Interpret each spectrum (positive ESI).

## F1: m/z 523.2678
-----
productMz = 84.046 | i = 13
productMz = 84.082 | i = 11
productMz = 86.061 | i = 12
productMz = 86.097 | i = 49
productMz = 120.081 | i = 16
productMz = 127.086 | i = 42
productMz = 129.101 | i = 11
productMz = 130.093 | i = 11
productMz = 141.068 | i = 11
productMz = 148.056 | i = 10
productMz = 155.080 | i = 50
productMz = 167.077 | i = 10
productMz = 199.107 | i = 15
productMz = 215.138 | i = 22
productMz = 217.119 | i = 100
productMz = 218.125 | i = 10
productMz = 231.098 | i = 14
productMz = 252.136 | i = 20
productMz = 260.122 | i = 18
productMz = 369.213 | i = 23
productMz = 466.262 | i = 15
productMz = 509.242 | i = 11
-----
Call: Low-mass fragments fit 120.081 C8H10N+, 86.097 C5H12N+, 86.061 C4H8NO+. No formula scored well. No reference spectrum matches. It comes off at 134 s.

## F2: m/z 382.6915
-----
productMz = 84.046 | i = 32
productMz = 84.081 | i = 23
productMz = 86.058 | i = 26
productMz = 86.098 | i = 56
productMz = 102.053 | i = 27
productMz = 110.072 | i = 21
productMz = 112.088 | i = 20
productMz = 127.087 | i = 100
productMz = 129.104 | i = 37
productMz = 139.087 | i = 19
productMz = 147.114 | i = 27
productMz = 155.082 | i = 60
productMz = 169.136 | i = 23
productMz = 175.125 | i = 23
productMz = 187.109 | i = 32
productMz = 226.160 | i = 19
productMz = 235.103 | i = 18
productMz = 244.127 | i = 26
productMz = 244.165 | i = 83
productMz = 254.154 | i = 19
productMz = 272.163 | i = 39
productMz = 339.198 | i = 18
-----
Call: Low-mass fragments fit 139.087 C7H11N2O+, 127.087 C6H11N2O+, 84.081 C5H10N+. No formula scored well. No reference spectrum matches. It comes off at 135 s.

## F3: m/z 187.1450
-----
productMz = 84.082 | i = 83 | annotation = C5H10N+
productMz = 85.085 | i = 3
productMz = 86.064 | i = 2
productMz = 86.097 | i = 100 | annotation = C5H12N+
productMz = 87.095 | i = 11
productMz = 97.063 | i = 3
productMz = 101.108 | i = 3
productMz = 110.070 | i = 2
productMz = 129.104 | i = 20
productMz = 130.087 | i = 2
productMz = 130.108 | i = 5
productMz = 132.078 | i = 2
productMz = 132.097 | i = 5
productMz = 136.009 | i = 2
productMz = 147.115 | i = 7
productMz = 148.116 | i = 2
productMz = 153.143 | i = 3
productMz = 169.086 | i = 3
productMz = 170.058 | i = 2
productMz = 172.098 | i = 3
productMz = 181.173 | i = 3
productMz = 187.142 | i = 4 | annotation = precursor
-----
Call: Composition C9H19N2O2+; not identified further. A better scan would help confirm this. (p = 0.95). It comes off at 135 s.

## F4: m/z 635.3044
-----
productMz = 84.080 | i = 10 | annotation = C5H10N+
productMz = 86.097 | i = 9 | annotation = C5H12N+
productMz = 118.085 | i = 8 | annotation = C5H12NO2+
productMz = 119.050 | i = 11 | annotation = C8H7O+
productMz = 129.105 | i = 10
productMz = 136.077 | i = 100
productMz = 137.080 | i = 8
productMz = 147.044 | i = 12 | annotation = C9H7O2+
productMz = 171.079 | i = 8
productMz = 181.097 | i = 29 | annotation = C9H13N2O2+
productMz = 187.113 | i = 7 | annotation = C13H15O+
productMz = 209.093 | i = 10 | annotation = C13H11N3+•
productMz = 215.140 | i = 81 | annotation = C13H17N3+•
productMz = 216.145 | i = 8
productMz = 230.112 | i = 7 | annotation = C9H16N3O4+
productMz = 258.108 | i = 9 | annotation = C10H16N3O5+
productMz = 292.130 | i = 36
productMz = 344.186 | i = 43
productMz = 345.183 | i = 8
productMz = 421.172 | i = 55 | annotation = C19H25N4O7+
productMz = 422.179 | i = 20 | annotation = C21H28NO8+
productMz = 635.305 | i = 24 | annotation = precursor
-----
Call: Ion C29H43N6O10+, likely [M+H]+ of C29H42N6O10; structure open. (p = 0.95). It comes off at 136 s.
Structure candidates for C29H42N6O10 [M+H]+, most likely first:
- CC(C)C(NC(=O)C1CCCN1C(=O)C(CCC(=O)O)NC(=O)C(CCC(N)=O)NC(=O)C(N)Cc1ccc(O)cc1)C(=O)O (in silico): 0.23
- not listed: 0.77

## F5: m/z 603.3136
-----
productMz = 84.046 | i = 8
productMz = 86.096 | i = 6 | annotation = C5H12N+
productMz = 110.072 | i = 8
productMz = 129.102 | i = 10 | annotation = C6H13N2O+
productMz = 130.049 | i = 12 | annotation = C5H8NO3+
productMz = 136.077 | i = 14
productMz = 143.120 | i = 6
productMz = 147.078 | i = 16 | annotation = C8H9N3+•
productMz = 150.062 | i = 5
productMz = 169.133 | i = 6 | annotation = C9H17N2O+
productMz = 197.129 | i = 13 | annotation = C10H17N2O2+
productMz = 233.133 | i = 9
productMz = 244.129 | i = 76 | annotation = C10H18N3O4+
productMz = 245.133 | i = 6
productMz = 261.127 | i = 9 | annotation = C19H17O+
productMz = 360.196 | i = 10 | annotation = C24H26NO2+
productMz = 407.194 | i = 16
productMz = 408.198 | i = 5
productMz = 433.208 | i = 4
productMz = 504.240 | i = 7
productMz = 505.242 | i = 7
productMz = 603.315 | i = 100 | annotation = precursor
-----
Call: [M+H]+ of C29H42N6O8; probably CC(C)C(N)C(=O)N1CCCC1C(=O)NC(Cc1ccc(O)cc1)C(=O)N1CCCC1C(=O)NC(CCC(N)=O)C(=O)O or a near isomer. Class: Polypeptides. (p = 0.72). It comes off at 136 s.
Structure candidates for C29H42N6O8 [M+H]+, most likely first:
- CC(C)C(N)C(=O)N1CCCC1C(=O)NC(Cc1ccc(O)cc1)C(=O)N1CCCC1C(=O)NC(CCC(N)=O)C(=O)O: 0.72
- not listed: 0.28

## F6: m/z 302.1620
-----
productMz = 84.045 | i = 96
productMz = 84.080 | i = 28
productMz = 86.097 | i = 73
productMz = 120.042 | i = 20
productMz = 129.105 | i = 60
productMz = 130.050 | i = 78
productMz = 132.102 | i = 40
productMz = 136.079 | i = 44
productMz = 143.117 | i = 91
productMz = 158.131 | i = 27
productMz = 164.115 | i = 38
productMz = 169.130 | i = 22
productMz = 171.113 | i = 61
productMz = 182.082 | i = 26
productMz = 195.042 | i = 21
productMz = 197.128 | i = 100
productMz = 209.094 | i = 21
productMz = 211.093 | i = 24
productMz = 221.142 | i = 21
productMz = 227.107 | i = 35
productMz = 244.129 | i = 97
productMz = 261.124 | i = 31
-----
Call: Low-mass fragments fit 86.097 C5H12N+, 84.080 C5H10N+, 84.045 C4H6NO+. No formula scored well. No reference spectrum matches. It comes off at 136 s.

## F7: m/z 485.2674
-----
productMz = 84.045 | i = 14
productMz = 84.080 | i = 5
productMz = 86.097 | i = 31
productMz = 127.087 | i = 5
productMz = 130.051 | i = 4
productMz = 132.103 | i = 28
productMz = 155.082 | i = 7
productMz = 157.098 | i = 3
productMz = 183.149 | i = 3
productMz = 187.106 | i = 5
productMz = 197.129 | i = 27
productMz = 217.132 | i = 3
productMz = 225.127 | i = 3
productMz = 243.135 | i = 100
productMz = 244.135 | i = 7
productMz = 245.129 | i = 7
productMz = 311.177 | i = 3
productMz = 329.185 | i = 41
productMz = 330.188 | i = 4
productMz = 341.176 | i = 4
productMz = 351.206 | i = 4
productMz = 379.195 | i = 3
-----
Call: The ion at 243.135 would be the monomer if this is a proton-bound dimer. Low-mass fragments fit 132.103 C6H14NO2+, 127.087 C6H11N2O+, 86.097 C5H12N+, 84.080 C5H10N+, 84.045 C4H6NO+. Ranked ion formulas (unconfirmed): C24H41N2O6S+ (100% of fragment height). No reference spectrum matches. It comes off at 137 s.

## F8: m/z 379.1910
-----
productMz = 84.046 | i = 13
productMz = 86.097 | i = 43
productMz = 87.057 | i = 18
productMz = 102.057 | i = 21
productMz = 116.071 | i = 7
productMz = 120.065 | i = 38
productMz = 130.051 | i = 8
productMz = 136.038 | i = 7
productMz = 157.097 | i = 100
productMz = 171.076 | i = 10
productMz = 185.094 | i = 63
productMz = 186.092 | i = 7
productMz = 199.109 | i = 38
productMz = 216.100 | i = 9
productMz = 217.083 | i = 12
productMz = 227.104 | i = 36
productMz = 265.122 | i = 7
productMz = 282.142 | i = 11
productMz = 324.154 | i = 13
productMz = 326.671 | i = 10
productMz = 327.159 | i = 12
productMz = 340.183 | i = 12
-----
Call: Low-mass fragments fit 120.065 C4H10NO3+, 116.071 C5H10NO2+. No formula scored well. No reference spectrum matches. It comes off at 137 s.

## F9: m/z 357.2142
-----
productMz = 84.044 | i = 44 | annotation = C4H6NO+
productMz = 84.081 | i = 25 | annotation = C5H10N+
productMz = 86.097 | i = 100 | annotation = C5H12N+
productMz = 102.055 | i = 16 | annotation = C4H8NO2+
productMz = 115.086 | i = 23 | annotation = C5H11N2O+
productMz = 129.103 | i = 77 | annotation = C6H13N2O+
productMz = 130.051 | i = 18 | annotation = C8H6N2+•
productMz = 148.062 | i = 53 | annotation = C8H8N2O+•
productMz = 198.124 | i = 12
productMz = 200.174 | i = 11 | annotation = C10H22N3O+
productMz = 201.124 | i = 10 | annotation = C9H17N2O3+
productMz = 213.146 | i = 24
productMz = 226.119 | i = 65
productMz = 227.144 | i = 15
productMz = 228.132 | i = 13
productMz = 228.170 | i = 15 | annotation = C11H22N3O2+
productMz = 229.119 | i = 10 | annotation = C10H17N2O4+
productMz = 243.136 | i = 18 | annotation = C14H17N3O+•
productMz = 261.145 | i = 16 | annotation = C11H21N2O5+ loss of C5H8N2
productMz = 261.176 | i = 10
productMz = 339.205 | i = 29
productMz = 342.250 | i = 15
-----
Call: Ion C16H29N4O5+, likely [M+H]+ of C16H28N4O5; structure open. (p = 0.85). It comes off at 137 s.

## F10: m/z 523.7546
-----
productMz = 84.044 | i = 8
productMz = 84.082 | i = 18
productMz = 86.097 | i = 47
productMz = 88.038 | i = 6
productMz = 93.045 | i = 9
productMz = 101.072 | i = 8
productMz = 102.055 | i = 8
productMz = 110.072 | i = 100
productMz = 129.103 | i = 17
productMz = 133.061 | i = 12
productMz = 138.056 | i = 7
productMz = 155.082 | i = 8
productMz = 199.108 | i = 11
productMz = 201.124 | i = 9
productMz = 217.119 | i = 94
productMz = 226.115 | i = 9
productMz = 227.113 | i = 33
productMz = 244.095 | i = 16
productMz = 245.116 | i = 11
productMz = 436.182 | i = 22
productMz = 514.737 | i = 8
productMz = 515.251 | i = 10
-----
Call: Low-mass fragments fit 129.103 C6H13N2O+, 102.055 C4H8NO2+, 101.072 C4H9N2O+, 88.038 C3H6NO2+, 86.097 C5H12N+, 84.082 C5H10N+. No formula scored well. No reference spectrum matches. It comes off at 139 s.

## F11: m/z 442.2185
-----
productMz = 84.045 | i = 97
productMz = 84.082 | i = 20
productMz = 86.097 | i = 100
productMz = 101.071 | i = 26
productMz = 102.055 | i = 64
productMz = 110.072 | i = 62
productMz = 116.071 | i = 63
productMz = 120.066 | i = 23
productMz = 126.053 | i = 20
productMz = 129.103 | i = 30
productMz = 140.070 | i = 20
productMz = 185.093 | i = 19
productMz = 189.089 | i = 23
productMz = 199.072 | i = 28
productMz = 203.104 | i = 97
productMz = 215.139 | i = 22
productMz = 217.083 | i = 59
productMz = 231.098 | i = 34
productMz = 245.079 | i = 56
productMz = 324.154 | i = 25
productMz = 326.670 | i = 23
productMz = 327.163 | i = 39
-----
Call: Low-mass fragments fit 129.103 C6H13N2O+, 120.066 C4H10NO3+, 116.071 C5H10NO2+, 102.055 C4H8NO2+, 101.071 C4H9N2O+, 86.097 C5H12N+, 84.082 C5H10N+, 84.045 C4H6NO+. Ranked ion formulas (unconfirmed): C20H32N3O8+ (87% of fragment height). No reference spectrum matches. It comes off at 140 s.

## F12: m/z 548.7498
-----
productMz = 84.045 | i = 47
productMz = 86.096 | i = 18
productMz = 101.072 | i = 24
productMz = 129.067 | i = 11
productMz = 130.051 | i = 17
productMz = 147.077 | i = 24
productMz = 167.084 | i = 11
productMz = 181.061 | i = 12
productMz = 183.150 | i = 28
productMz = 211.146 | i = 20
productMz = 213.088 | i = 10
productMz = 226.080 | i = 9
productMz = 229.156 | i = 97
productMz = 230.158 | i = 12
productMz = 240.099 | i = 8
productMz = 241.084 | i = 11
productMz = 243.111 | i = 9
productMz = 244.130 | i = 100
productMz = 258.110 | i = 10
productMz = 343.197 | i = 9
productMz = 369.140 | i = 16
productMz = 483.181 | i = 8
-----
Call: Low-mass fragments fit 86.096 C5H12N+, 84.045 C4H6NO+. No formula scored well. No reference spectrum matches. It comes off at 142 s.

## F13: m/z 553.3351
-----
productMz = 84.045 | i = 2
productMz = 86.097 | i = 4
productMz = 98.062 | i = 2
productMz = 126.057 | i = 2
productMz = 130.049 | i = 7 | annotation = C5H8NO3+
productMz = 147.077 | i = 16 | annotation = C5H11N2O3+
productMz = 169.134 | i = 4
productMz = 183.151 | i = 10
productMz = 184.153 | i = 2
productMz = 197.131 | i = 2
productMz = 211.145 | i = 17 | annotation = C11H19N2O2+
productMz = 227.103 | i = 4
productMz = 244.130 | i = 100
productMz = 245.132 | i = 10
productMz = 292.207 | i = 1
productMz = 310.213 | i = 6
productMz = 311.214 | i = 2
productMz = 343.200 | i = 6 | annotation = C20H27N2O3+
productMz = 407.263 | i = 2
productMz = 440.253 | i = 4 | annotation = C25H34N3O4+
productMz = 441.256 | i = 1
productMz = 553.334 | i = 63 | annotation = precursor
-----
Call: [M+H]+ of C26H44N6O7; a weak lead is CC(C)CC(N)C(=O)N1CCCC1C(=O)NC(C(=O)N1CCCC1C(=O)NC(CCC(N)=O)C(=O)O)C(C)C or something close to it. (p = 0.54). It comes off at 143 s.
Structure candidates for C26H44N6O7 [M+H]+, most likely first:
- CC(C)CC(N)C(=O)N1CCCC1C(=O)NC(C(=O)N1CCCC1C(=O)NC(CCC(N)=O)C(=O)O)C(C)C: 0.54
- CCC(C)C(N)C(=O)N1CCCC1C(=O)NC(C(=O)N1CCCC1C(=O)NC(CCC(N)=O)C(=O)O)C(C)C (in silico): 0.07
- not listed: 0.39

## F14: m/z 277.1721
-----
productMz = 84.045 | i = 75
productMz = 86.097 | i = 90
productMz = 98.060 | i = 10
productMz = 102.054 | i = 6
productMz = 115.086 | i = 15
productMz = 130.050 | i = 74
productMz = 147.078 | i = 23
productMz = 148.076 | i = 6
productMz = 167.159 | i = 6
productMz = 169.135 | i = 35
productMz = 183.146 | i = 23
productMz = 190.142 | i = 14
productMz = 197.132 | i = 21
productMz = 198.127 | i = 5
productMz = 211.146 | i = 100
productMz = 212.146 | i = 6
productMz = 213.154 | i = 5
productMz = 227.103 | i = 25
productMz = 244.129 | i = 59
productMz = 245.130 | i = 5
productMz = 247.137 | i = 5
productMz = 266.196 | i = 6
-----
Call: Low-mass fragments fit 86.097 C5H12N+. No formula scored well. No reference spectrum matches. It comes off at 143 s.

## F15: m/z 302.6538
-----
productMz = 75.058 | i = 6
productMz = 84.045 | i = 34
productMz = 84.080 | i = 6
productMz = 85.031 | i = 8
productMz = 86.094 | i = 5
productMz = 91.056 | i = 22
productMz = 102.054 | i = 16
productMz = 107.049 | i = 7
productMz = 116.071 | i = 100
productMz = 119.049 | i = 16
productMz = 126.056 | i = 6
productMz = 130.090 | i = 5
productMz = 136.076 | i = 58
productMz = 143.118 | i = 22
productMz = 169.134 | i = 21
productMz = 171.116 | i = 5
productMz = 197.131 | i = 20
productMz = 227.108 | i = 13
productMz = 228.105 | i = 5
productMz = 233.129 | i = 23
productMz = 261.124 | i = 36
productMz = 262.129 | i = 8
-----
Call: Low-mass fragments fit 102.054 C4H8NO2+, 84.080 C5H10N+, 84.045 C4H6NO+. No formula scored well. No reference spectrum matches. It comes off at 143 s.

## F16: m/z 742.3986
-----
productMz = 86.096 | i = 4 | annotation = C5H12N+
productMz = 127.086 | i = 4 | annotation = C6H11N2O+
productMz = 155.082 | i = 21 | annotation = C7H11N2O2+
productMz = 169.134 | i = 3
productMz = 185.168 | i = 2
productMz = 197.129 | i = 5 | annotation = C10H17N2O2+
productMz = 243.135 | i = 2
productMz = 254.150 | i = 3
productMz = 256.131 | i = 7
productMz = 284.124 | i = 41
productMz = 285.128 | i = 3
productMz = 300.154 | i = 3
productMz = 355.197 | i = 5
productMz = 369.213 | i = 8
productMz = 383.192 | i = 10
productMz = 397.206 | i = 8
productMz = 468.280 | i = 3
productMz = 496.276 | i = 6
productMz = 497.283 | i = 2
productMz = 595.344 | i = 5
productMz = 643.333 | i = 2
productMz = 742.397 | i = 100 | annotation = precursor
-----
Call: [M+H]+ of C33H55N7O12; a weak lead is CCC(C)C(NC(=O)C(CCC(=O)O)NC(=O)CNC(=O)C1CCCN1C(=O)C(N)C(C)C)C(=O)NC(C(=O)NC(CCC(=O)O)C(=O)O)C(C)C or something close to it. (p = 0.54). It comes off at 145 s.
Structure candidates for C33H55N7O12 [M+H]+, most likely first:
- CCC(C)C(NC(=O)C(CCC(=O)O)NC(=O)CNC(=O)C1CCCN1C(=O)C(N)C(C)C)C(=O)NC(C(=O)NC(CCC(=O)O)C(=O)O)C(C)C: 0.54
- CC(C)CC(NC(=O)C(CCC(=O)O)NC(=O)CNC(=O)C1CCCN1C(=O)C(N)C(C)C)C(=O)NC(C(=O)NC(CCC(=O)O)C(=O)O)C(C)C (in silico): 0.03
- not listed: 0.43

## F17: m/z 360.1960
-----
productMz = 84.048 | i = 3
productMz = 86.097 | i = 14 | annotation = C5H12N+
productMz = 87.058 | i = 2
productMz = 104.054 | i = 17 | annotation = C4H10NS+
productMz = 132.103 | i = 2
productMz = 181.094 | i = 4
productMz = 183.116 | i = 3
productMz = 200.139 | i = 7 | annotation = C9H18N3O2+
productMz = 201.108 | i = 9
productMz = 211.118 | i = 3
productMz = 217.134 | i = 7 | annotation = C13H17N2O+
productMz = 228.134 | i = 4 | annotation = C10H18N3O3+
productMz = 229.102 | i = 8
productMz = 229.155 | i = 100 | annotation = C11H21N2O3+
productMz = 230.153 | i = 2
productMz = 243.135 | i = 3
productMz = 245.127 | i = 4
productMz = 246.141 | i = 5
productMz = 312.191 | i = 4 | annotation = C15H26N3O4+ loss of CH4S
productMz = 340.657 | i = 3
productMz = 343.179 | i = 3
productMz = 360.195 | i = 20 | annotation = precursor
-----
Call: Ion C16H30N3O4S+, likely [M+H]+ of C16H29N3O4S; structure open. (p = 0.90). It comes off at 145 s.
Structure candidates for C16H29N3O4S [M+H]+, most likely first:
- Met-Pro-Ile, CCC(C)C(NC(=O)C1CCCN1C(=O)C(N)CCSC)C(=O)O: 0.26
- Met-Pro-Leu, CSCCC(N)C(=O)N1CCCC1C(=O)NC(CC(C)C)C(=O)O: 0.21
- not listed: 0.53

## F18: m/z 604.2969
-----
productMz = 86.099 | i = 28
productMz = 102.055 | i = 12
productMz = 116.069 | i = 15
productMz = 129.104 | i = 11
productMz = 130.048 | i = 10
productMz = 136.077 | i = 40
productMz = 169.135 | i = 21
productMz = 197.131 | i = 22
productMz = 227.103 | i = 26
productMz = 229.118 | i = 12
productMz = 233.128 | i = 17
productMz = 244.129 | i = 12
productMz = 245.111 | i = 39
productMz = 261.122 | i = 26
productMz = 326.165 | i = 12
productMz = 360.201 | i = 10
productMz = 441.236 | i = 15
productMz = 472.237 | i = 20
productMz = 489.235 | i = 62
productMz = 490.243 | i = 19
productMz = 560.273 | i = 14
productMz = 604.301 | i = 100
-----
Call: Low-mass fragments fit 116.069 C5H10NO2+, 102.055 C4H8NO2+. No formula scored well. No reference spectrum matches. It comes off at 145 s.

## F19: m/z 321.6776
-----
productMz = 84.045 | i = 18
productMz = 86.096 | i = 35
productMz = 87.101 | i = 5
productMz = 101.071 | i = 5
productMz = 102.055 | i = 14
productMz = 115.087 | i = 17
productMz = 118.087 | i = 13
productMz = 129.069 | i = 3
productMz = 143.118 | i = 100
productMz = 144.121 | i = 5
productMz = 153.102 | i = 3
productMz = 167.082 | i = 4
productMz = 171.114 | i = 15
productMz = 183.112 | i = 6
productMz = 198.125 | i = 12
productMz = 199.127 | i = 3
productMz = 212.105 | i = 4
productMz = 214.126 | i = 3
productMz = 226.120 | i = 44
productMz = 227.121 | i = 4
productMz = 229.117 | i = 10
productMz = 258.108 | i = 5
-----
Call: Low-mass fragments fit 118.087 C5H12NO2+, 115.087 C5H11N2O+, 102.055 C4H8NO2+, 86.096 C5H12N+, 84.045 C4H6NO+. No formula scored well. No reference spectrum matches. It comes off at 145 s.

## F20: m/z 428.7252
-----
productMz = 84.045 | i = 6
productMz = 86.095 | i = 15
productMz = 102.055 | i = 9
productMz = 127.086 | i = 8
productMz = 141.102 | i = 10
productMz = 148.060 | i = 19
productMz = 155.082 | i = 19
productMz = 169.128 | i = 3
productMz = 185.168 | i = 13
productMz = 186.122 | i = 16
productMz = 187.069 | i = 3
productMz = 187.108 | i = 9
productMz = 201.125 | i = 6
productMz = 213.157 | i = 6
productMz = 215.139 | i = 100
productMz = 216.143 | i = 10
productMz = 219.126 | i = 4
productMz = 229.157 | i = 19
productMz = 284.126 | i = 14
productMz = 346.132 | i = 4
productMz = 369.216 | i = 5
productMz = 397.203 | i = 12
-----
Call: Low-mass fragments fit 102.055 C4H8NO2+, 86.095 C5H12N+, 84.045 C4H6NO+. No formula scored well. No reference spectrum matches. It comes off at 149 s.

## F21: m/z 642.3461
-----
productMz = 84.044 | i = 21 | annotation = C4H6NO+
productMz = 86.088 | i = 29
productMz = 102.055 | i = 80 | annotation = C4H8NO2+
productMz = 129.104 | i = 21
productMz = 147.078 | i = 21 | annotation = C8H9N3+•
productMz = 155.079 | i = 22 | annotation = C5H9N5O+•
productMz = 171.112 | i = 21 | annotation = C8H15N2O2+
productMz = 187.068 | i = 23 | annotation = C5H9N5O3+•
productMz = 201.124 | i = 40 | annotation = C9H17N2O3+
productMz = 213.092 | i = 24
productMz = 226.116 | i = 74
productMz = 229.120 | i = 23
productMz = 229.154 | i = 48 | annotation = C11H21N2O3+
productMz = 230.117 | i = 37 | annotation = C14H16NO2+
productMz = 231.095 | i = 22
productMz = 241.083 | i = 22
productMz = 244.125 | i = 45 | annotation = C5H18N5O6+
productMz = 254.154 | i = 24 | annotation = C17H20NO+
productMz = 395.156 | i = 26 | annotation = C17H23N4O7+
productMz = 472.238 | i = 100
productMz = 473.237 | i = 32
productMz = 642.348 | i = 65 | annotation = precursor
-----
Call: Ion C28H48N7O10+, likely [M+H]+ of C28H47N7O10; structure open. A better scan would help confirm this. (p = 0.90). It comes off at 149 s.

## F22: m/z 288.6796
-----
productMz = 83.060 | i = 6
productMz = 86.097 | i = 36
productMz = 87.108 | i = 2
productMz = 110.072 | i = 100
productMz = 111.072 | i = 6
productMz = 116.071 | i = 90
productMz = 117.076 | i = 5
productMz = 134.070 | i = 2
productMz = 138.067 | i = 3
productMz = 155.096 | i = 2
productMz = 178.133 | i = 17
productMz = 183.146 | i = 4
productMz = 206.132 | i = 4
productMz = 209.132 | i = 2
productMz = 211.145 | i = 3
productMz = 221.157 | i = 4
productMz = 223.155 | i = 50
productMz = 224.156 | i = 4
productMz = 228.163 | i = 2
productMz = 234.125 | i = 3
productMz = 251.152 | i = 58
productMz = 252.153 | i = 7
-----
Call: Low-mass fragments fit 86.097 C5H12N+, 83.060 C4H7N2+. No formula scored well. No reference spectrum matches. It comes off at 150 s.

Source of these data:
Organism listed for the study: Homo sapiens
MS platform: maXis
Sample metadata: setting: aerobic; extract: SPE, 100% methanol elution; material: culture supernatant; method: C18 reverse phase, positive ESI, maXis Impact HD; strain: Staphylococcus epidermidis NIHLM067; medium: brain heart infusion broth
Project: HMP cultures full set
Repository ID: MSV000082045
